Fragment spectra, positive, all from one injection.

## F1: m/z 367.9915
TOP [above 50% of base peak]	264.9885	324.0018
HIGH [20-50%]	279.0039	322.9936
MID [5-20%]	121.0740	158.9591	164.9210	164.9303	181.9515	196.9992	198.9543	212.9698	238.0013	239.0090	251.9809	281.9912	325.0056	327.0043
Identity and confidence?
Likely iron adduct ion: FeC9H14NO11+. A better scan would help confirm this. Confidence 0.77. It comes off at 1.1 min.

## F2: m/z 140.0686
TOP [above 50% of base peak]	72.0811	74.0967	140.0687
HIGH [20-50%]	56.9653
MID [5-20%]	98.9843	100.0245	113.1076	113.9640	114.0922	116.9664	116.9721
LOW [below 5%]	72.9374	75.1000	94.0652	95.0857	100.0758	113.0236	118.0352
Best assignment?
Ion formula probably C5H11NNaO2+. Another ion of the same compound would help confirm this. It comes off at 1.1 min.

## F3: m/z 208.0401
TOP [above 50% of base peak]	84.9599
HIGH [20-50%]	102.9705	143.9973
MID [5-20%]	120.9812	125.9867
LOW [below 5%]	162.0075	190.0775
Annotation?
Likely calcium adduct ion: CaC7H10N3O2+. Confidence 0.80. It comes off at 1.1 min.

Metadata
Organism or sample type: Mus musculus
Mass spectrometer: Q Exactive
Preparation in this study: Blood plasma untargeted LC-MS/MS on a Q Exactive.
Time: 10 weeks
Material: blood plasma
Study: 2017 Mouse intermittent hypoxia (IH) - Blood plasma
Tags: intermittent hypoxia, Blood plasma
